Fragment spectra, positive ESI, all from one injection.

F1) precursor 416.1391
m/z 76.039 : 3 | 79.054 : 8 C6H7+ | 81.070 : 31 C6H9+ | 83.085 : 4 C6H11+ | 102.055 : 4 | 105.070 : 5 C8H9+ | 109.065 : 100 C7H9O+ | 119.085 : 3 | 121.065 : 4 C8H9O+ | 126.091 : 43 C7H12NO+ | 131.085 : 4 C10H11+ | 133.101 : 10 C10H13+ | 141.046 : 4 | 143.010 : 4 C3H8ClO4+ | 143.086 : 8 C11H11+ | 145.101 : 5 C11H13+ | 155.026 : 9 C8H8ClO+ | 159.080 : 17 C11H11O+ | 161.096 : 15 C11H13O+ | 166.086 : 7 C9H12NO2+ | 187.076 : 7 C12H11O2+ | 195.057 : 33 C11H12ClO+ | 197.073 : 8 C11H14ClO+ | 219.057 : 5 C13H12ClO+ | 223.052 : 15 C12H12ClO2+ | 223.148 : 6 C17H19+ | 241.160 : 5 | 251.143 : 6 C18H19O+ | 259.029 : 5 C12H13Cl2O2+ | 269.155 : 5 C18H21O2+ | 287.121 : 4 | 304.147 : 4 | 305.134 : 6 | 341.110 : 4 | 356.868 : 5 | 398.238 : 5
Best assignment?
Tentative composition C20H28Cl2NO4+. Confidence 0.62. Elutes at 873 s.

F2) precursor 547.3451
m/z 349.184 : 33 C14H30NaO8+ | 350.187 : 3 | 363.163 : 6 C14H28NaO9+ | 529.336 : 3 C26H50NaO9+ (loss of H2O) | 547.346 : 100 C26H52NaO10+ precursor
Which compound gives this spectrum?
C26H52NaO10+; most likely C26H52O10 as [M+Na]+. No structure assigned. Confidence 0.72. Elutes at 873 s.

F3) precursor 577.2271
m/z 104.109 : 4 | 129.052 : 7 C4H10NaO3+ | 149.024 : 12 C8H5O3+ | 207.065 : 8 C11H11O4+ | 217.086 : 4 | 227.053 : 68 C8H12NaO6+ | 228.057 : 4 | 235.098 : 4 | 255.084 : 3 | 257.079 : 16 C13H14NaO4+ | 325.127 : 6 C16H21O7+ | 351.181 : 17 C19H27O6+ | 352.185 : 4 | 363.143 : 4 C19H23O7+ | 391.170 : 3 | 461.143 : 62 C21H26NaO10+ | 462.146 : 11 | 505.335 : 100 | 506.338 : 17 | 577.228 : 53 C27H38NaO12+ precursor
What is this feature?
C27H38NaO12+; most likely C27H38O12 as [M+Na]+. No structure assigned. A better scan would help confirm this. Confidence 0.86. Elutes at 876 s.

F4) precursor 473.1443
m/z 149.023 : 100 C8H5O3+ | 175.039 : 13 C10H7O3+ | 193.050 : 70 C10H9O4+ | 219.065 : 3 | 263.091 : 4 | 341.066 : 62 C18H13O7+ | 343.080 : 3 | 359.076 : 44 C18H15O8+ | 375.144 : 5 C20H23O7+ (loss of C4H2O3) | 385.092 : 93 C20H17O8+ (loss of C4H8O2) | 429.118 : 41 C22H21O9+ (loss of C2H4O) | 473.144 : 32 C24H25O10+ precursor
Which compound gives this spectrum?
Tentatively O=C1OCCOCCOC(=O)c2cccc(c2)C(=O)OCCOCCOC(=O)c2cccc1c2 or a related isomer (C24H24O10, [M+H]+). Confidence 0.52. Elutes at 879 s.
Chance of each structure for C24H24O10 [M+H]+: O=C1OCCOCCOC(=O)c2ccc(cc2)C(=O)OCCOCCOC(=O)c2ccc1cc2: 30%; O=C1OCCOCCOC(=O)c2cccc(c2)C(=O)OCCOCCOC(=O)c2cccc1c2: 10%; O=C1OCCOCCOC(=O)c2ccccc2C(=O)OCCOCCOC(=O)c2ccccc21: 5%; other: 55%

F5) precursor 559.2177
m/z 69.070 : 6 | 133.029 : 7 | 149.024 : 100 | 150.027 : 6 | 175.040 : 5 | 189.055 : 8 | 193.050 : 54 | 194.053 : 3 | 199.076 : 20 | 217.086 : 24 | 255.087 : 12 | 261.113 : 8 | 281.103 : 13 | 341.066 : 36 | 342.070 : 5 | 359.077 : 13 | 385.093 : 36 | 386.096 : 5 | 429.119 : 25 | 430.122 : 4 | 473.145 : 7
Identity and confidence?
Formula candidates: C29H35O11+ 0.88. If C29H35O11+: assigned ions: 473.145 C24H25O10+, 429.119 C22H21O9+, 385.093 C20H17O8+, 359.077 C18H15O8+, 341.066 C18H13O7+, 281.103 C14H17O6+, 261.113 C15H17O4+, 255.087 C12H15O6+, 217.086 C13H13O3+, 199.076 C13H11O2+, 193.050 C10H9O4+, 189.055 C11H9O3+, 175.040 C10H7O3+, 149.024 C8H5O3+, 133.029 C8H5O2+, 69.070 C5H9+. Elutes at 880 s.

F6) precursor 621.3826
m/z 117.055 : 32 C5H9O3+ | 147.043 : 12 C9H7O2+ | 149.023 : 11 C8H5O3+ | 166.085 : 14 | 231.136 : 11 | 331.211 : 9 C17H31O6+ | 371.207 : 13 | 389.254 : 8 C20H37O7+ | 429.252 : 16 | 447.300 : 9 | 487.299 : 10 | 505.344 : 16 | 563.377 : 100 C27H56NaO10+ (loss of C2H2O2)
Identity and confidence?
C29H58NaO12+; most likely C29H58O12 as [M+Na]+. No structure assigned. Another ion of the same compound would help confirm this. Confidence 0.76. Elutes at 884 s.

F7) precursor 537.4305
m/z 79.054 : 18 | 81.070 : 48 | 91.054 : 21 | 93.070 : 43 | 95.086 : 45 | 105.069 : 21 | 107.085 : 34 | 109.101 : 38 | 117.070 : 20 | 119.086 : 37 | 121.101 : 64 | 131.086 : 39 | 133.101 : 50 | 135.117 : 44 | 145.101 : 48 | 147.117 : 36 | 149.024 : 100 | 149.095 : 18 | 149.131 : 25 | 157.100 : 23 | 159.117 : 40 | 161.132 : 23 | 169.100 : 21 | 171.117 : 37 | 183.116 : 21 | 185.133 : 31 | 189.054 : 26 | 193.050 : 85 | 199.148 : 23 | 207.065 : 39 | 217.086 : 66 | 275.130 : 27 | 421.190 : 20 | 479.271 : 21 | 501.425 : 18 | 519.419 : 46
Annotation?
Precursor loses H2O to 519.419. By mass alone: 171.117 C13H15+, 159.117 C12H15+, 147.117 C11H15+, 145.101 C11H13+, 135.117 C10H15+, 133.101 C10H13+, 131.086 C10H11+, 121.101 C9H13+, 119.086 C9H11+, 117.070 C9H9+, 109.101 C8H13+, 107.085 C8H11+, 105.069 C8H9+, 95.086 C7H11+, 93.070 C7H9+, 91.054 C7H7+, 81.070 C6H9+, 79.054 C6H7+. Elutes at 891 s.

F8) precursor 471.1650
m/z 69.071 : 6 C5H9+ | 149.023 : 100 C8H5O3+ | 150.027 : 4 | 193.050 : 30 C10H9O4+ | 199.076 : 5 C13H11O2+ | 217.086 : 28 C13H13O3+ | 261.112 : 9 C15H17O4+ | 341.066 : 33 C18H13O7+ | 359.076 : 8 C18H15O8+ | 385.092 : 6 C20H17O8+ (loss of C5H10O) | 471.164 : 4 C25H27O9+ precursor
Identity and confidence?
Tentative composition C25H27O9+. May be an in-source fragment. Confidence 0.58. Elutes at 893 s.

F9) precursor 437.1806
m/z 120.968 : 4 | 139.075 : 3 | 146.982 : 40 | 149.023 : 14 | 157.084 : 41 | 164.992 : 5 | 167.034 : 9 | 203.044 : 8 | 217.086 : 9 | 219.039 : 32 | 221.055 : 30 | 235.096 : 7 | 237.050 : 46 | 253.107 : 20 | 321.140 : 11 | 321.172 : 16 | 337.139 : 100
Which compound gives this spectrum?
Tentative composition C22H29O9+. A better scan would help confirm this. Much of the strong signal is not assigned to this ion. Elutes at 894 s.

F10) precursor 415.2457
m/z 55.054 : 13 C4H7+ | 57.070 : 18 C4H9+ | 71.049 : 11 C4H7O+ | 73.065 : 8 C4H9O+ | 81.070 : 7 C6H9+ | 83.085 : 21 C6H11+ | 98.984 : 43 H4O4P+ | 99.080 : 3 | 101.096 : 30 C6H13O+ | 116.995 : 3 | 117.091 : 3 | 125.000 : 26 C2H6O4P+ | 143.011 : 100 C2H8O5P+ | 155.010 : 9 C3H8O5P+ | 169.026 : 4 | 187.036 : 4 C4H12O6P+ | 197.057 : 9 C6H14O5P+ | 199.073 : 43 C6H16O5P+ | 217.104 : 7 | 243.099 : 32 C8H20O6P+ | 297.146 : 6 C12H26O6P+
What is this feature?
C18H40O8P+; most likely C18H39O8P as [M+H]+. No structure assigned. Confidence 0.99. Elutes at 896 s.
Chance of each structure for C18H39O8P [M+H]+: bis(2-butoxyethyl) 2-(3-hydroxybutoxy)ethyl phosphate, CCCCOCCOP(=O)(OCCOCCCC)OCCOCCC(C)O: 30%; bis(2-butoxyethyl) 2-(2-hydroxybutoxy)ethyl phosphate, CCCCOCCOP(=O)(OCCOCCCC)OCCOCC(O)CC (in silico): 6%; bis(2-butoxyethyl) 2-(4-hydroxybutoxy)ethyl phosphate, CCCCOCCOP(=O)(OCCOCCCC)OCCOCCCCO: 5%; bis(2-butoxyethyl) 2-(1-hydroxybutoxy)ethyl phosphate, CCCCOCCOP(=O)(OCCOCCCC)OCCOC(O)CCC: 5%; other: 54%

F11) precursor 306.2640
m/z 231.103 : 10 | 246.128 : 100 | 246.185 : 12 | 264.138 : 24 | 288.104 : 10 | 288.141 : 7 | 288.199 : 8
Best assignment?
Tentative composition C16H36NO4+. A better scan would help confirm this. Elutes at 897 s.

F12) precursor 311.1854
m/z 153.055 : 5 C8H9O3+ | 181.050 : 4 C9H9O4+ | 209.118 : 100 C12H17O3+ | 237.112 : 53 C13H17O4+ (loss of C4H10O) | 255.123 : 3
Which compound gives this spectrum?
C17H27O5+; most likely C17H26O5 as [M+H]+. No structure assigned. Confidence 0.83. Elutes at 897 s.

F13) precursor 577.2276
m/z 69.070 : 7 C5H9+ | 149.024 : 100 C8H5O3+ | 150.027 : 5 | 193.050 : 66 C10H9O4+ | 194.053 : 5 | 199.076 : 6 C13H11O2+ | 217.086 : 38 C13H13O3+ | 218.089 : 4 | 255.087 : 22 C12H15O6+ | 261.113 : 14 C15H17O4+ | 279.123 : 6 C15H19O5+ | 281.102 : 6 C14H17O6+ | 323.149 : 18 C17H23O6+ | 324.153 : 3 | 341.066 : 23 C18H13O7+ | 342.069 : 4 | 359.076 : 6 C18H15O8+ | 385.092 : 15 C20H17O8+ | 427.139 : 6 C23H23O8+ | 429.118 : 4 C22H21O9+ | 471.166 : 3 | 505.335 : 7
What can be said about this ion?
C29H37O12+; most likely C29H36O12 as [M+H]+. No structure assigned. Confidence 0.73. Elutes at 899 s.

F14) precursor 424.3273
m/z 57.033 : 100 C3H5O+ | 59.049 : 71 C3H7O+ | 69.070 : 6 C5H9+ | 79.054 : 5 C6H7+ | 81.070 : 35 C6H9+ | 97.065 : 14 C6H9O+ | 99.080 : 44 C6H11O+ | 101.096 : 15 C6H13O+ | 115.075 : 78 C6H11O2+ | 117.091 : 25 C6H13O2+ | 140.038 : 11 | 157.122 : 80 C9H17O2+ | 202.956 : 5 | 424.326 : 6 C21H46NO7+ precursor
Identity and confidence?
[M+NH4]+ of C21H42O7; best candidate, uncertain: C=CCOCC(C)OCC(C)OCC(C)OCC(C)OCC(C)OCC(C)O. Class: Organooxygen compounds. Confidence 0.62. Elutes at 903 s.
Chance of each structure for C21H42O7 [M+NH4]+: C=CCOCC(C)OCC(C)OCC(C)OCC(C)OCC(C)OCC(C)O: 62%; C=CCOC(C)COC(C)COC(C)COC(C)COC(C)COC(C)CO (in silico): 3%; other: 35%

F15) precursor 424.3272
m/z 57.033 : 100 C3H5O+ | 59.049 : 81 C3H7O+ | 70.014 : 3 | 81.070 : 27 C6H9+ | 97.065 : 18 C6H9O+ | 99.080 : 36 C6H11O+ | 100.116 : 4 | 101.097 : 10 C6H13O+ | 107.086 : 4 C8H11+ | 109.102 : 8 | 115.075 : 93 C6H11O2+ | 117.091 : 36 C6H13O2+ | 121.101 : 4 | 135.081 : 6 C9H11O+ | 140.038 : 15 | 157.122 : 90 C9H17O2+ | 353.225 : 4 | 411.448 : 4
Which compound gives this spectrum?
[M+NH4]+ of C21H42O7; best candidate, uncertain: C=CCOCC(C)OCC(C)OCC(C)OCC(C)OCC(C)OCC(C)O. Confidence 0.62. Elutes at 904 s.
Chance of each structure for C21H42O7 [M+NH4]+: C=CCOCC(C)OCC(C)OCC(C)OCC(C)OCC(C)OCC(C)O: 62%; C=CCOC(C)COC(C)COC(C)COC(C)COC(C)COC(C)CO (in silico): 3%; other: 35%

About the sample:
Source given for the study: environmental samples
Acquired on: Q Exactive
Preparation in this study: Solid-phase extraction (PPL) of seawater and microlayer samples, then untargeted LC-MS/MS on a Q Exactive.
Setting: seaspray mesocosm
Extract: solid-phase extraction (PPL)
Material: total organic matter
Project: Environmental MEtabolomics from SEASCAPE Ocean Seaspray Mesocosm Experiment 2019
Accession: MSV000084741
